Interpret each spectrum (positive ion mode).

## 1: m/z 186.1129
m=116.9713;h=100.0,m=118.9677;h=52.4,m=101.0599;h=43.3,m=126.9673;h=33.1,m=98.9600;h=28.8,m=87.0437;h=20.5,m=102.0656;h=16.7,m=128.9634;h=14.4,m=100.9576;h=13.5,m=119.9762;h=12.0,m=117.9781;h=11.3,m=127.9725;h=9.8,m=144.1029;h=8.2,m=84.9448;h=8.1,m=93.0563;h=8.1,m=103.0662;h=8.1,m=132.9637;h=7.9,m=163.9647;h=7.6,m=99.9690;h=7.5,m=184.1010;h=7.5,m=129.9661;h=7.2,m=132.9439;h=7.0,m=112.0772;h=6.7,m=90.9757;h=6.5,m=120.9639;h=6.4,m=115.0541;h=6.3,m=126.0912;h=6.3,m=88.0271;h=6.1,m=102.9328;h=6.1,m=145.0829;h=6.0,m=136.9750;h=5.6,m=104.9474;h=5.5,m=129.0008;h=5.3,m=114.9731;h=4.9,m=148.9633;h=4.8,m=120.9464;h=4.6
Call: Ion formula probably C9H16NO3+. This spectrum alone may not be enough to confirm it. Much of the strong signal is not assigned to this ion. tR 13.4 min.

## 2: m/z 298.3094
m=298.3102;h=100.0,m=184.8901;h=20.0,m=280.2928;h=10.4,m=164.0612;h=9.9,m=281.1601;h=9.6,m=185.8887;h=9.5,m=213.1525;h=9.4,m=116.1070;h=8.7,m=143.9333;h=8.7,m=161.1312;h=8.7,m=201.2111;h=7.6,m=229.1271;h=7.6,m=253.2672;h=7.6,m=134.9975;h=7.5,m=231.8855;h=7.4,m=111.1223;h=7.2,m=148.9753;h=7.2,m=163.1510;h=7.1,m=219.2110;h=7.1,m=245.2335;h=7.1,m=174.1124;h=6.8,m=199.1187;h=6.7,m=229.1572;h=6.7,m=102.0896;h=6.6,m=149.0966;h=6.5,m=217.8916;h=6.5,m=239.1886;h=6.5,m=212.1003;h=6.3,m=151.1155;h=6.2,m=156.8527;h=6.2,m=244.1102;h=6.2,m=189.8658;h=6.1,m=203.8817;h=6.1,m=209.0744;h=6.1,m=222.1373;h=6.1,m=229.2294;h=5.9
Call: Ion formula probably C19H40NO+. A better scan would help confirm this. tR 9.1 min.

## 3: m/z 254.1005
m=87.0443;h=100.0 C4H7O2+,m=172.0975;h=52.1 C8H14NO3+ (C2H3NaO2 lost),m=101.0602;h=37.8 C5H9O2+,m=173.0990;h=17.6,m=184.9759;h=12.7,m=180.0963;h=9.1,m=184.0795;h=8.9,m=186.1130;h=8.6 C9H16NO3+ (CHNaO2 lost),m=117.9691;h=8.5,m=112.0773;h=8.4 C6H10NO+,m=174.0996;h=8.4,m=88.0480;h=8.1,m=76.9500;h=7.9,m=130.0415;h=7.9,m=114.9593;h=7.6,m=185.0841;h=7.0,m=86.0742;h=6.9,m=196.0566;h=6.5 C7H11NNaO4+ (C3H6O lost),m=148.1807;h=6.4,m=186.0833;h=6.2,m=152.9734;h=6.0,m=212.2454;h=5.9,m=226.1433;h=5.7,m=165.1428;h=5.5,m=186.9847;h=5.4,m=126.0892;h=5.2 C5H13NNaO+,m=194.0799;h=5.1 C8H13NNaO3+ (C2H4O2 lost),m=138.0893;h=3.9,m=94.0654;h=3.6
Call: Ion C10H17NNaO5+, likely [M+Na]+ of C10H17NO5; structure open. Likely class: Carboxylic acids and derivatives. A better scan would help confirm this. (p = 0.73). tR 12.7 min.
Structure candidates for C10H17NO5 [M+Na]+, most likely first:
37% 2-[acetyl(2-acetyloxyethyl)amino]ethyl acetate, CC(=O)OCCN(CCOC(C)=O)C(C)=O
63% other

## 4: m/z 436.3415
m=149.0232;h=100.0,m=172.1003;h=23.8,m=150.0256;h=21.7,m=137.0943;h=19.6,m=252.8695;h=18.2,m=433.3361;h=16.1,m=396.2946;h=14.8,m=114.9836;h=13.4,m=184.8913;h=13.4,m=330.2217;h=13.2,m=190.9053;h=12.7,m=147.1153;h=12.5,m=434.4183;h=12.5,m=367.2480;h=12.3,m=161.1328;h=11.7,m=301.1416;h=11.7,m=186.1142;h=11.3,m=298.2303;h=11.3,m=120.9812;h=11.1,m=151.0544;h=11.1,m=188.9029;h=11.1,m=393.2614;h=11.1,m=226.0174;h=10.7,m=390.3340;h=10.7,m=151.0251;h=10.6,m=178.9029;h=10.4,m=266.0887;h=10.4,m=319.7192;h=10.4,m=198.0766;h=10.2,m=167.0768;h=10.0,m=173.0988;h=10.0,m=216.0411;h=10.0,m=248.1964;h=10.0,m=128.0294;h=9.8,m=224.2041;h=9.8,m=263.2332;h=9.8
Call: Ion formula probably C26H46NO4+. Much of the strong signal is not assigned to this ion. tR 9.5 min.

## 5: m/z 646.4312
m=646.4327;h=100.0 C35H61NNaO8+ precursor,m=234.1489;h=28.4,m=280.1549;h=24.4,m=586.4091;h=21.2 C33H57NNaO6+ (C2H4O2 lost),m=534.3048;h=12.0 C27H45NNaO8+,m=262.1435;h=11.5,m=644.4094;h=9.2,m=223.0995;h=8.6,m=235.1566;h=8.4,m=241.1047;h=7.3,m=474.2885;h=6.9 C25H41NNaO6+,m=176.1454;h=6.4 C12H18N+,m=422.1804;h=6.4 C19H29NNaO8+,m=391.2019;h=6.4,m=587.4143;h=6.4,m=207.1353;h=6.2 C11H20NaO2+,m=188.1449;h=5.9 C13H18N+,m=588.4280;h=5.9,m=362.1621;h=5.8,m=590.3924;h=5.4,m=589.3846;h=5.3,m=171.1197;h=5.3,m=482.2635;h=5.1,m=281.1558;h=5.0,m=161.0657;h=4.9,m=526.1179;h=4.9,m=265.1084;h=4.8 C14H17O5+,m=304.0916;h=4.8,m=273.1094;h=4.4,m=508.1815;h=4.4,m=532.2800;h=4.4,m=179.1105;h=4.3,m=187.0771;h=4.3 C12H11O2+,m=263.1489;h=4.2,m=363.2141;h=4.2,m=380.2369;h=4.2 C19H35NNaO5+
Call: Ion formula probably C35H61NNaO8+. A better scan would help confirm this. (p = 0.74). tR 9.3 min.

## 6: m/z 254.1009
m=87.0458;h=100.0 C4H7O2+,m=172.0966;h=78.2,m=112.0765;h=44.4 C6H10NO+,m=88.0471;h=26.7,m=101.0623;h=17.0,m=186.1097;h=15.1,m=173.0994;h=13.9,m=174.1080;h=10.3,m=159.0867;h=10.2,m=94.0598;h=10.0,m=113.0820;h=9.1,m=175.1505;h=9.1,m=86.0614;h=8.8 C4H8NO+,m=187.1209;h=8.8,m=89.0428;h=8.5,m=158.0832;h=8.5 C7H12NO3+ (C3H5NaO2 lost),m=143.9599;h=8.3,m=120.9116;h=8.2,m=196.0207;h=8.0 C6H7NNaO5+ (C4H10 lost),m=198.1080;h=7.9 C8H17NNaO3+ (C2O2 lost),m=194.0767;h=7.7 C8H13NNaO3+ (C2H4O2 lost),m=206.1678;h=7.6,m=102.0665;h=7.4,m=183.9907;h=6.8,m=133.0786;h=6.7,m=170.1048;h=6.7,m=66.0930;h=6.5,m=105.9253;h=6.5,m=153.1337;h=6.5,m=154.1044;h=6.4,m=174.1601;h=5.9,m=196.1042;h=5.9,m=197.1188;h=5.9,m=254.1002;h=5.9 C10H17NNaO5+ precursor,m=180.0832;h=5.8,m=189.0428;h=5.5
Call: Ion C10H17NNaO5+, likely [M+Na]+ of C10H17NO5; structure open. Likely class: Carboxylic acids and derivatives. A better scan would help confirm this. (p = 0.71). tR 13.2 min.
Structure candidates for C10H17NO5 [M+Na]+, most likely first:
32% 2-[acetyl(2-acetyloxyethyl)amino]ethyl acetate, CC(=O)OCCN(CCOC(C)=O)C(C)=O
68% other

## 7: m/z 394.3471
m=394.3474;h=100.0 C28H44N+ precursor,m=134.0975;h=16.7 C9H12N+,m=322.2521;h=9.0 C23H32N+ (C5H12 lost),m=323.2576;h=5.5,m=135.1009;h=1.9,m=226.0720;h=1.1,m=281.2082;h=1.0,m=133.0884;h=0.8,m=324.2660;h=0.8 C23H34N+ (C5H10 lost),m=325.1740;h=0.8,m=251.1663;h=0.7,m=158.0816;h=0.6,m=260.0443;h=0.6,m=90.9820;h=0.6,m=329.9372;h=0.6,m=179.1693;h=0.6,m=268.7418;h=0.6,m=114.0522;h=0.6,m=349.3327;h=0.6,m=349.9497;h=0.6,m=182.1161;h=0.6,m=261.1321;h=0.6,m=190.9057;h=0.5,m=85.8899;h=0.5,m=171.1199;h=0.5,m=180.1124;h=0.5,m=322.3199;h=0.5,m=139.1097;h=0.5
Call: Tentatively DODPA, CC(C)(C)CC(C)(C)c1ccc(Nc2ccc(C(C)(C)CC(C)(C)C)cc2)cc1 (C28H43N, [M+H]+). (p = 0.68). tR 10.1 min.
Structure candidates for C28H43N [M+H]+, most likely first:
68% DODPA, CC(C)(C)CC(C)(C)c1ccc(Nc2ccc(C(C)(C)CC(C)(C)C)cc2)cc1
12% CCCCCC(C)(C)c1ccc(Nc2ccc(C(C)(C)CCCCC)cc2)cc1
4% CCC(C)(C)C(C)(C)c1ccc(Nc2ccc(C(C)(C)C(C)(C)CC)cc2)cc1
16% other

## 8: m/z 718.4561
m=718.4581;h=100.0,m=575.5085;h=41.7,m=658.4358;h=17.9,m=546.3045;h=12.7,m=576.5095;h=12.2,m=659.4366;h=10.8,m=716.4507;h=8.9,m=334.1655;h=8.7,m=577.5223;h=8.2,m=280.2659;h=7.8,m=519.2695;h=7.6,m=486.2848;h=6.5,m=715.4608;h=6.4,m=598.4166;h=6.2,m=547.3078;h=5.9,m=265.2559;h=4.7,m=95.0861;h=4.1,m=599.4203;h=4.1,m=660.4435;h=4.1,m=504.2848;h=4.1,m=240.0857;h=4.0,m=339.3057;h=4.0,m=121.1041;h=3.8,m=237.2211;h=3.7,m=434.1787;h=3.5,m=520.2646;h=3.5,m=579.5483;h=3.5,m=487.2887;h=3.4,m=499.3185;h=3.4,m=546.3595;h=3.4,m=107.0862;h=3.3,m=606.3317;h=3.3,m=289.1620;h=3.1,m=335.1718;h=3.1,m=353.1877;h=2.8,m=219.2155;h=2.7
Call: Precursor loses C2H4O2 to 658.4358. By mass alone: 107.0862 C8H11+. tR 8.7 min.

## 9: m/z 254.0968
m=172.0941;h=100.0 C6H15NNaO3+ (C4H2O2 lost),m=87.0434;h=97.9 C4H7O2+,m=101.0584;h=26.4 C5H9O2+,m=173.0970;h=15.7,m=116.9687;h=14.3,m=88.0476;h=11.4,m=120.0740;h=11.0,m=146.1145;h=10.7,m=78.0110;h=10.5,m=112.0779;h=10.5,m=86.9697;h=10.2 NaO4+,m=143.9195;h=10.2,m=86.0566;h=10.0,m=208.1357;h=9.7,m=126.9661;h=8.9,m=159.0842;h=8.9,m=119.0850;h=8.7,m=254.0928;h=8.7,m=210.0887;h=8.4,m=136.1066;h=7.9,m=109.1080;h=7.6,m=144.0960;h=7.6,m=73.0025;h=7.3,m=186.1062;h=7.3,m=212.2307;h=6.8,m=155.1030;h=6.5 C7H16NaO2+ (C3HNO3 lost),m=225.0950;h=5.7,m=116.9343;h=5.6,m=214.0067;h=4.9
Call: Ion formula probably C10H17NNaO5+. A better scan would help confirm this. (p = 0.59). tR 11.6 min.
Structure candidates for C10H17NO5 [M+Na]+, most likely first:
34% 2-[acetyl(2-acetyloxyethyl)amino]ethyl acetate, CC(=O)OCCN(CCOC(C)=O)C(C)=O
66% other

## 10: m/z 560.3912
m=560.3912;h=100.0 C31H55NNaO6+ precursor,m=448.2637;h=38.6 C23H39NNaO6+,m=236.1290;h=20.1 C13H18NO3+,m=181.1224;h=17.3 C11H17O2+,m=558.3758;h=16.1,m=446.2519;h=10.6 C23H37NNaO6+,m=449.2706;h=10.2,m=388.2482;h=9.0 C21H35NNaO4+,m=500.3698;h=8.7 C29H51NNaO4+ (C2H4O2 lost),m=336.1418;h=7.8 C15H23NNaO6+,m=177.0878;h=7.8 C9H14NaO2+,m=193.1180;h=6.7 C10H18NaO2+,m=197.0782;h=5.9 C8H14NaO4+,m=503.3384;h=5.2 C28H48NaO6+ (C3H7N lost),m=498.3480;h=4.9,m=133.0645;h=4.6 C9H9O+,m=207.1358;h=4.6,m=391.2048;h=4.1 C20H32NaO6+,m=208.1326;h=4.0,m=237.1344;h=3.8,m=254.1090;h=3.8,m=334.1202;h=3.8,m=276.1221;h=3.7,m=501.3753;h=3.7,m=184.8894;h=3.4,m=450.2756;h=3.3,m=158.0824;h=3.2 C7H12NO3+,m=284.8103;h=3.1,m=179.0698;h=3.1,m=281.2000;h=3.1,m=557.3881;h=3.0,m=224.1386;h=3.0,m=448.3749;h=3.0,m=209.1377;h=2.9 C9H21O5+,m=178.0902;h=2.9,m=229.1089;h=2.9 C11H17O5+
Call: Ion formula probably C31H55NNaO6+. A better scan would help confirm this. (p = 0.69). tR 9.3 min.

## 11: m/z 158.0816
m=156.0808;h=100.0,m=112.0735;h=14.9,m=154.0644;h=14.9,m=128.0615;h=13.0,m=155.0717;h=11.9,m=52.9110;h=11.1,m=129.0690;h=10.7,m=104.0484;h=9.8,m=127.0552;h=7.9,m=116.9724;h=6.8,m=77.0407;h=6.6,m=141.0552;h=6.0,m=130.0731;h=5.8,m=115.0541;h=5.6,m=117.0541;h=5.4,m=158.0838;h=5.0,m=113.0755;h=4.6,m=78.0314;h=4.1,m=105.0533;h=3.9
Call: Ion formula probably C7H12NO3+. A better scan would help confirm this. Much of the strong signal is not assigned to this ion. tR 13.5 min.

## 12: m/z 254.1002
m=87.0449;h=100.0 C4H7O2+,m=172.0972;h=87.1 C8H14NO3+ (C2H3NaO2 lost),m=101.0609;h=63.0 C5H9O2+,m=112.0752;h=20.3,m=173.1017;h=16.0,m=88.0456;h=13.8,m=194.0769;h=13.3 C8H13NNaO3+ (C2H4O2 lost),m=87.0710;h=13.0,m=186.1125;h=12.6 C9H16NO3+ (CHNaO2 lost),m=124.1214;h=11.2,m=99.9718;h=9.9,m=254.0988;h=9.6 C10H17NNaO5+ precursor,m=86.0556;h=9.5,m=198.0910;h=9.5,m=184.9866;h=8.9,m=211.2183;h=8.8,m=199.1356;h=8.7,m=161.9675;h=8.5,m=143.9620;h=8.2,m=174.0941;h=8.2,m=213.2367;h=7.9,m=86.9671;h=7.7 NaO4+,m=126.0891;h=7.4 C5H13NNaO+,m=111.8464;h=7.2,m=126.9678;h=7.2,m=185.9774;h=7.2,m=206.0902;h=7.2,m=214.0328;h=7.1,m=83.0870;h=7.0 C6H11+,m=115.9598;h=6.7,m=119.0844;h=6.7,m=120.9900;h=6.7 C4H2NaO3+,m=184.0732;h=6.5,m=125.8860;h=6.1,m=117.9785;h=6.0 C2NO5+,m=238.1385;h=5.7
Call: Ion C10H17NNaO5+, likely [M+Na]+ of C10H17NO5; structure open. A better scan would help confirm this. (p = 0.75). tR 13.7 min.
Structure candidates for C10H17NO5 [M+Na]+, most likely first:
37% 2-[acetyl(2-acetyloxyethyl)amino]ethyl acetate, CC(=O)OCCN(CCOC(C)=O)C(C)=O
63% other

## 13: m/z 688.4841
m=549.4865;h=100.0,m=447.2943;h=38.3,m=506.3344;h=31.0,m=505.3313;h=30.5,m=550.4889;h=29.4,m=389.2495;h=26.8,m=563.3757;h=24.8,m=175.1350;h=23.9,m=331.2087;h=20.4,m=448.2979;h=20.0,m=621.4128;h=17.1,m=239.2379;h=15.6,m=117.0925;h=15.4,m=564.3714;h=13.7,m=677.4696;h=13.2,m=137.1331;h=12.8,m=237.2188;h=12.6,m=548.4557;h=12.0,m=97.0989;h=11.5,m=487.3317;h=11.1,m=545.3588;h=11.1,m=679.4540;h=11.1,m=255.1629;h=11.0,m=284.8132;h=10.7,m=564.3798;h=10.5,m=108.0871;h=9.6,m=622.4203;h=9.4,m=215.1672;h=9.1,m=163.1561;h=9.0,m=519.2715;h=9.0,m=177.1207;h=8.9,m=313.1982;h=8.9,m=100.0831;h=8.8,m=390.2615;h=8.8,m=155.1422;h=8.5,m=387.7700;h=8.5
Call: By mass alone: 163.1561 C6H19N4O+, 137.1331 C10H17+. tR 9.0 min.

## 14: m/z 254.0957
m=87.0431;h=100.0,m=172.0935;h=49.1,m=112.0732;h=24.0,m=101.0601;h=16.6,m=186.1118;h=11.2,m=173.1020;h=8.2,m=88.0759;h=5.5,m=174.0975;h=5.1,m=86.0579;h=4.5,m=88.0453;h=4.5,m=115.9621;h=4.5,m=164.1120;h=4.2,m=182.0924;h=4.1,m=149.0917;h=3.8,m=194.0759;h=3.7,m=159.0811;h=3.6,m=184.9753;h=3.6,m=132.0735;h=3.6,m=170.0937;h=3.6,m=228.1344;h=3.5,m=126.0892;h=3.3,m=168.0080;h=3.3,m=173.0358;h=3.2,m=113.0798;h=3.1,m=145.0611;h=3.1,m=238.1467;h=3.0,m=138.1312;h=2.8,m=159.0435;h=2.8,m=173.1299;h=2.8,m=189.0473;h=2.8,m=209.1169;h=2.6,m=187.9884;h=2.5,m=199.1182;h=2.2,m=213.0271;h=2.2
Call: By mass alone: 88.0759 C4H10NO+, 87.0431 C4H7O2+. Ranked ion formulas (unconfirmed): C11H16N3O2S+ 0.19. tR 12.2 min.

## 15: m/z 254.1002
m=172.0976;h=100.0 C8H14NO3+ (C2H3NaO2 lost),m=87.0452;h=76.3 C4H7O2+,m=112.0754;h=42.6 C6H10NO+,m=101.0595;h=27.9 C5H9O2+,m=137.9887;h=15.7,m=209.1462;h=15.5,m=91.0571;h=15.1,m=88.0493;h=14.5,m=86.0962;h=14.3 C5H12N+,m=172.1299;h=13.7,m=86.0591;h=13.5 C4H8NO+,m=86.8985;h=13.5,m=141.0858;h=12.5,m=252.1706;h=12.5,m=213.0364;h=12.2,m=193.0840;h=12.0 C9H14NaO3+ (CH3NO2 lost),m=45.0381;h=11.8,m=214.0734;h=11.6,m=207.1216;h=11.4,m=173.1021;h=11.2,m=135.1176;h=10.4,m=138.0844;h=10.4,m=194.0789;h=10.4 C8H13NNaO3+ (C2H4O2 lost),m=138.0681;h=10.2,m=53.0209;h=9.4,m=107.9642;h=9.4,m=121.0822;h=9.4,m=45.0114;h=8.4,m=211.0681;h=8.4,m=226.8071;h=7.8,m=184.0334;h=7.4,m=252.1990;h=7.4,m=137.0958;h=7.0 C9H13O+,m=192.0744;h=7.0,m=158.0794;h=5.2,m=186.1080;h=5.0
Call: Tentatively 2-[acetyl(2-acetyloxyethyl)amino]ethyl acetate, CC(=O)OCCN(CCOC(C)=O)C(C)=O (C10H17NO5, [M+Na]+). A better scan would help confirm this. (p = 0.58). tR 10.6 min.
Structure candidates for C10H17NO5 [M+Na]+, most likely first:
58% 2-[acetyl(2-acetyloxyethyl)amino]ethyl acetate, CC(=O)OCCN(CCOC(C)=O)C(C)=O
42% other

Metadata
Source given for the study: environmental samples
Acquired on: maXis
Preparation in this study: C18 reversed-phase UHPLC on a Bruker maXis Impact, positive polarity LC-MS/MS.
Setting: cave
Material: bacterial isolate
Title: Cave Bacteria Metabolic Profiling
